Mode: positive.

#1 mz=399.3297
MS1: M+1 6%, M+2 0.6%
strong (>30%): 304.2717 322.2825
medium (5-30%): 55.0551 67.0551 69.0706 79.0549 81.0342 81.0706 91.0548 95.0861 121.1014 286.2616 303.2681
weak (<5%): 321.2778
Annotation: The ion is C23H44NO4+. What was isolated is the M+1 isotope of that ion. Eluted at 2.8 min.

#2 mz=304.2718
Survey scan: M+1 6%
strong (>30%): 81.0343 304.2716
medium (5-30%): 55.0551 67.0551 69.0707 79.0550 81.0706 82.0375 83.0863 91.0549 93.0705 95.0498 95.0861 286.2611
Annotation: The ion is C21H35O+. What was isolated is the M+1 isotope of that ion. Eluted at 2.8 min.

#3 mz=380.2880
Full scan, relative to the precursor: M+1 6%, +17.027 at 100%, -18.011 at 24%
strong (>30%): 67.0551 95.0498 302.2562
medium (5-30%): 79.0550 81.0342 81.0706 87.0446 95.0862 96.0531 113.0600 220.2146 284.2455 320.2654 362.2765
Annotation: Likely formula C23H38O4 ([M+H]+, ion C23H39O4+). What was isolated is the M+1 isotope of that ion. Eluted at 2.8 min.

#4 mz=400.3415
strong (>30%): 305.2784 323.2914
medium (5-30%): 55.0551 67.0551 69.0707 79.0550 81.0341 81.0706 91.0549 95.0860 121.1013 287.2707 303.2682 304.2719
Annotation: By mass alone: 121.1013 C9H13+, 95.0860 C7H11+, 91.0549 C7H7+, 81.0706 C6H9+, 81.0341 C5H5O+, 79.0550 C6H7+, 69.0707 C5H9+, 67.0551 C5H7+, 55.0551 C4H7+. The spectrum may be mixed. Eluted at 2.8 min.

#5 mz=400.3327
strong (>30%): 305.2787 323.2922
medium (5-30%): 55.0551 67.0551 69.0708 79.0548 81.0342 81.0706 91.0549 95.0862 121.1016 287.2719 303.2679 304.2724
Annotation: By mass alone: 121.1016 C9H13+, 95.0862 C7H11+, 91.0549 C7H7+, 81.0706 C6H9+, 81.0342 C5H5O+, 79.0548 C6H7+, 69.0708 C5H9+, 67.0551 C5H7+, 55.0551 C4H7+. The spectrum may be mixed. Eluted at 2.9 min.

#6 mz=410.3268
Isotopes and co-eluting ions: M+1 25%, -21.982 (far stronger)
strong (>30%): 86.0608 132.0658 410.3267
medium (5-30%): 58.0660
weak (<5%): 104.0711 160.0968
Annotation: Best ion formula, uncertain: C24H44NO4+. Class: Carboxylic acids and derivatives. Eluted at 3.0 min.
Annotated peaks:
  410.3267 C24H44NO4+ precursor
  132.0658 C5H10NO3+
  86.0608 C4H8NO+
  58.0660 C3H8N+

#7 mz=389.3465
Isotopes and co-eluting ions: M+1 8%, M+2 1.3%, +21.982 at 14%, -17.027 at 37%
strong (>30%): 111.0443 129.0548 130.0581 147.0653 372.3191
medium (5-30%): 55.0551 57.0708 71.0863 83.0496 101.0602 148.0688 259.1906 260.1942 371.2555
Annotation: [M+NH4]+ of C22H42O4; best candidate, uncertain: Di(2-ethylhexyl) adipate, CCCCC(CC)COC(=O)CCCCC(=O)OCC(CC)CCCC. Class: Fatty Acyls. What was isolated is the M+1 isotope of that ion. Eluted at 3.1 min.

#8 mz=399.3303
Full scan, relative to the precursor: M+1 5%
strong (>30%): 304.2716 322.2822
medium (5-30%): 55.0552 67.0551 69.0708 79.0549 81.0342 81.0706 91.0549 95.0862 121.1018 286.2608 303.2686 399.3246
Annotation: By mass alone: 121.1018 C9H13+, 95.0862 C7H11+, 91.0549 C7H7+, 81.0706 C6H9+, 81.0342 C5H5O+, 79.0549 C6H7+, 69.0708 C5H9+, 67.0551 C5H7+, 55.0552 C4H7+. Eluted at 3.1 min.

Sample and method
Source: Homo sapiens
Instrument: Thermo Q Exactive HF hybrid Orbitrap
Study design: Global polar stool metabolomics in children at high risk of peanut allergy, comparing those who developed peanut allergy with those who stayed tolerant. Stool was sampled in infancy and again in mid-childhood from the same children.
Clinical group: peanut allergic
Material: feces
Sample metadata: allergic infant: Allergic 8 yrs; chromatography: HILIC; SeQuant ZIC-pHILIC (150 x 2.1 mm,5um)
Project: Stool global metabolite levels in peanut allergy (Part 2)
Repository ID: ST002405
